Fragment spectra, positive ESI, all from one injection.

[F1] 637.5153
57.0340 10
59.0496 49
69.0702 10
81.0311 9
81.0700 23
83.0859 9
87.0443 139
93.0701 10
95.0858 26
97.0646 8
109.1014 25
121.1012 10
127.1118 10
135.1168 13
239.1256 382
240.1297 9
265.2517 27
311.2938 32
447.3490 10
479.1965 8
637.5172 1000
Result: Low-mass fragments fit 109.1014 C8H13+, 95.0858 C7H11+, 87.0443 C4H7O2+, 81.0700 C6H9+, 59.0496 C3H7O+. RT = 455 s

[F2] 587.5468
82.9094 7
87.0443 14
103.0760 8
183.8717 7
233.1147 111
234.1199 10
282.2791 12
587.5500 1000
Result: The ion is C36H72N2NaO2+. This ion alone may not settle the call. RT = 455 s

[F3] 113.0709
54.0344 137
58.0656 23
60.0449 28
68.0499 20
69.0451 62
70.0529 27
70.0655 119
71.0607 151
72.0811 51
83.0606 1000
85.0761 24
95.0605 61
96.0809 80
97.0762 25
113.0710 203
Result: C5H9N2O+; most likely C5H8N2O as [M+H]+. No structure assigned. RT = 455 s.
Peak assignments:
  113.0710 precursor
  95.0605 C5H7N2+ (H2O lost)
  83.0606 C4H7N2+ (CH2O lost)
  71.0607 C3H7N2+ (C2H2O lost)
  70.0655 C4H8N+ (HNCO lost)
  69.0451 C3H5N2+ (C2H4O lost)
  54.0344 C3H4N+ (C2H5NO lost)

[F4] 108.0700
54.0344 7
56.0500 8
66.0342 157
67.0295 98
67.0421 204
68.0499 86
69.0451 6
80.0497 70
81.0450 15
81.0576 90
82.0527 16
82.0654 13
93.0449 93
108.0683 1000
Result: Low-mass fragments fit 93.0449 C5H5N2+, 81.0450 C4H5N2+, 80.0497 C5H6N+, 68.0499 C4H6N+, 67.0295 C3H3N2+, 66.0342 C4H4N+. RT = 455 s

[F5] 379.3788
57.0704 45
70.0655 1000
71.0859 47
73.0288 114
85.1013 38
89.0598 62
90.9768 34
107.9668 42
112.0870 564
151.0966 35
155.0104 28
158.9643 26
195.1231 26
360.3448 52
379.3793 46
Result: Low-mass fragments fit 89.0598 C4H9O2+, 73.0288 C3H5O2+, 70.0655 C4H8N+. Commonly read as 70.0655 (proline immonium), though other structures fit. RT = 456 s

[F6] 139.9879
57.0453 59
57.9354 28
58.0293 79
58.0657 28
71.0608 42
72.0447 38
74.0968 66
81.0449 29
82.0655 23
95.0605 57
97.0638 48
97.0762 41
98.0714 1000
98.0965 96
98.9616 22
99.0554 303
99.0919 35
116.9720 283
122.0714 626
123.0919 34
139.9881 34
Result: Likely inorganic or metal-containing ion. This scan alone may not settle the call. RT = 456 s

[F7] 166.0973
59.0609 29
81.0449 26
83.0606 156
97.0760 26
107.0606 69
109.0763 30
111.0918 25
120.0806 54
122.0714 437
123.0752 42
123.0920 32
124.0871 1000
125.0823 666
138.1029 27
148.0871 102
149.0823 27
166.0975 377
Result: C8H12N3O+; most likely C8H11N3O as [M+H]+. No structure assigned. RT = 457 s.
Candidates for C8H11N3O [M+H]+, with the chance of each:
  N-[(2-methylpyrimidin-4-yl)methyl]acetamide, CC(=O)NCc1ccnc(C)n1, p=5%
  CC(=O)Cc1cnc(C)nc1N (in silico), p=5%
  Cc1ncc(CCC=O)c(N)n1 (in silico), p=3%
  other, p=87%
Peak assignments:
  166.0975 precursor
  148.0871 C8H10N3+ (H2O lost)
  124.0871 C6H10N3+ (C2H2O lost)
  122.0714 C6H8N3+ (C2H4O lost)
  107.0606 C6H7N2+ (C2H5NO lost)
  83.0606 C4H7N2+ (C4H5NO lost)

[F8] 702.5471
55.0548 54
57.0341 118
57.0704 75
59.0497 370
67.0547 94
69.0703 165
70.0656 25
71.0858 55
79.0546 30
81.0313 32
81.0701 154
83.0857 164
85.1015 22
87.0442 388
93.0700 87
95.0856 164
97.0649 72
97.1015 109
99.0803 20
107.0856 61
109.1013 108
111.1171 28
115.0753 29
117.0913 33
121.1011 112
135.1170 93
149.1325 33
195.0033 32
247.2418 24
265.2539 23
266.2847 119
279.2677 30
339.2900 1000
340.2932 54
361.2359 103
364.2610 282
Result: Probably PE O-34:2, C39H76NO7P, as [M+H]+. RT = 457 s.
Peak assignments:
  364.2610 C18H39NO4P+
  361.2359 C22H33O4+
  339.2900 C21H39O3+
  266.2847 C18H36N+
  135.1170 C10H15+
  109.1013 C8H13+
  107.0856 C8H11+
  97.1015 C7H13+
  97.0649 C6H9O+
  95.0856 C7H11+
  93.0700 C7H9+
  87.0442 C4H7O2+
  83.0857 C6H11+
  81.0701 C6H9+
  71.0858 C5H11+
  69.0703 C5H9+
  67.0547 C5H7+
  59.0497 C3H7O+
  57.0704 C4H9+
  57.0341 C3H5O+
  55.0548 C4H7+

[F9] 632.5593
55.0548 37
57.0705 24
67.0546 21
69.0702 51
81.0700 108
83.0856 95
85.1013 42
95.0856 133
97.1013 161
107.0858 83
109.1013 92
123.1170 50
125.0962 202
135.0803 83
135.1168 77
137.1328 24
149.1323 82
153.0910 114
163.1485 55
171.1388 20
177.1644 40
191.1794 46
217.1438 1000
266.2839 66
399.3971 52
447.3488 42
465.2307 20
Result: Best ion formula, uncertain: C40H74NO4+. This scan alone may not settle the call. RT = 457 s.
Peak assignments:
  447.3488 C28H47O4+ (C12H27N lost)
  399.3971 C29H51+
  266.2839 C18H36N+
  217.1438 C11H21O4+
  191.1794 C14H23+
  163.1485 C12H19+
  153.0910 C9H13O2+
  149.1323 C11H17+
  135.1168 C10H15+
  135.0803 C9H11O+
  125.0962 C8H13O+
  123.1170 C9H15+
  109.1013 C8H13+
  107.0858 C8H11+
  97.1013 C7H13+
  95.0856 C7H11+
  85.1013 C6H13+
  83.0856 C6H11+
  81.0700 C6H9+
  69.0702 C5H9+

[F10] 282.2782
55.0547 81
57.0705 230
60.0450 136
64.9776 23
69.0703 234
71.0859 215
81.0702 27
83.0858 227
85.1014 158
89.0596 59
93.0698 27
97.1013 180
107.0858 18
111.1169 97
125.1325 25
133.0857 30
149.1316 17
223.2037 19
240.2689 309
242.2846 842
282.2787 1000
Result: Best ion formula, uncertain: C18H36NO+. May be an in-source fragment. RT = 459 s.
Peak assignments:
  282.2787 precursor
  240.2689 C16H34N+ (C2H2O lost)
  111.1169 C8H15+ (C10H21NO lost)
  97.1013 C7H13+ (C11H23NO lost)
  85.1014 C6H13+ (C12H23NO lost)
  83.0858 C6H11+ (C12H25NO lost)
  71.0859 C5H11+
  69.0703 C5H9+
  60.0450 C2H6NO+
  57.0705 C4H9+
  55.0547 C4H7+

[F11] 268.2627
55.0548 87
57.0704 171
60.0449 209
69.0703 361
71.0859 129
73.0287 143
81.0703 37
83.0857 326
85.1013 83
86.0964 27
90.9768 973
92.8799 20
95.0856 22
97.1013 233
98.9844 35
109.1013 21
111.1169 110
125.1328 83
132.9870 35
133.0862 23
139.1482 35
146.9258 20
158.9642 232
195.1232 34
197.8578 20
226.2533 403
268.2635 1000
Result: Best ion formula, uncertain: C17H34NO+. RT = 459 s.
Candidates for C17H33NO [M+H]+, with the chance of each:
  N-[(E)-pentadec-2-enyl]acetamide, CCCCCCCCCCCCC=CCNC(C)=O, p=37%
  other, p=63%
Peak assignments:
  268.2635 precursor
  226.2533 C15H32N+ (C2H2O lost)
  125.1328 C9H17+ (C8H17NO lost)
  111.1169 C8H15+ (C9H19NO lost)
  97.1013 C7H13+ (C10H21NO lost)
  85.1013 C6H13+ (C11H21NO lost)
  83.0857 C6H11+ (C11H23NO lost)
  71.0859 C5H11+ (C12H23NO lost)
  69.0703 C5H9+ (C12H25NO lost)
  60.0449 C2H6NO+
  57.0704 C4H9+
  55.0548 C4H7+

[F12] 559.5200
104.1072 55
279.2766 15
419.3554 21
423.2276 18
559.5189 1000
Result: Tentatively N-[2-(hexadecanoylamino)ethyl]hexadecanamide, CCCCCCCCCCCCCCCC(=O)NCCNC(=O)CCCCCCCCCCCCCCC or a related isomer (C34H68N2O2, [M+Na]+). This ion alone may not settle the call. RT = 460 s.
Peak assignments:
  559.5189 precursor
  279.2766 C16H36N2Na+
  104.1072 C5H14NO+

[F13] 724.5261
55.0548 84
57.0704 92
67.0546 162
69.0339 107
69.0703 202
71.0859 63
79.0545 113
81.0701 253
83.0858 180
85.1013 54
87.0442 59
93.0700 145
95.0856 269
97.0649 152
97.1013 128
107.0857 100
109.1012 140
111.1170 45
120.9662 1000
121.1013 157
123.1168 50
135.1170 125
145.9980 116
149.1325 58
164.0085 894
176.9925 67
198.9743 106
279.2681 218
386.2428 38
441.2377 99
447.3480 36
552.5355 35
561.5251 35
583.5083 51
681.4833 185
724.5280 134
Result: The ion is C39H76NNaO7P+. Likely class: Glycerophospholipids. RT = 460 s.
Peak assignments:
  724.5280 precursor
  681.4833 C37H71NaO7P+ (C2H5N lost)
  583.5083 C37H68NaO3+ (C2H8NO4P lost)
  441.2377 C21H39NaO6P+
  279.2681 C19H35O+
  176.9925 C3H7NaO5P+
  164.0085 C2H8NNaO4P+
  149.1325 C11H17+
  145.9980 C2H6NNaO3P+
  135.1170 C10H15+
  123.1168 C9H15+
  111.1170 C8H15+
  109.1012 C8H13+
  107.0857 C8H11+
  97.1013 C7H13+
  97.0649 C6H9O+
  95.0856 C7H11+
  93.0700 C7H9+
  87.0442 C4H7O2+
  85.1013 C6H13+
  83.0858 C6H11+
  81.0701 C6H9+
  79.0545 C6H7+
  71.0859 C5H11+
  69.0703 C5H9+
  69.0339 C4H5O+
  67.0546 C5H7+
  57.0704 C4H9+
  55.0548 C4H7+

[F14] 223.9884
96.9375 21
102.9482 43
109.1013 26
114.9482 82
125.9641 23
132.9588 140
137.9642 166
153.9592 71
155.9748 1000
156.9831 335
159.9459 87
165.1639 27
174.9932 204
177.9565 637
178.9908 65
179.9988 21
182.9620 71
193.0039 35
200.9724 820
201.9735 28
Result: Likely inorganic or metal-containing ion. RT = 461 s

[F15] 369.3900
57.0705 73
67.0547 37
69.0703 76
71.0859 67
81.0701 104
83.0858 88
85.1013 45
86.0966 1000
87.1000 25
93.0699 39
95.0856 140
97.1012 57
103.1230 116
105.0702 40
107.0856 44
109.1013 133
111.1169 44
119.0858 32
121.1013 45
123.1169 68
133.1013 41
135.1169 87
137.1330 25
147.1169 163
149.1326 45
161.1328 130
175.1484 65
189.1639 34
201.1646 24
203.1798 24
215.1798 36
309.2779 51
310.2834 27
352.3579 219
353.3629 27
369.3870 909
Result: Low-mass fragments fit 161.1328 C12H17+, 147.1169 C11H15+, 135.1169 C10H15+, 123.1169 C9H15+, 109.1013 C8H13+, 103.1230 C5H15N2+, 97.1012 C7H13+, 95.0856 C7H11+, 86.0966 C5H12N+, 83.0858 C6H11+, 81.0701 C6H9+, 71.0859 C5H11+, 69.0703 C5H9+, 57.0705 C4H9+. Commonly read as 86.0966 (leucine or isoleucine immonium), though other structures fit. RT = 461 s

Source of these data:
Organism: Homo sapiens
Instrument: Q Exactive
Method: C18 positive ESI, Q Exactive
Extract: ethanol-water (9:1)
Clinical group: healthy
Material: feces
Dataset: Amerindians UrbanizationGradient
Repository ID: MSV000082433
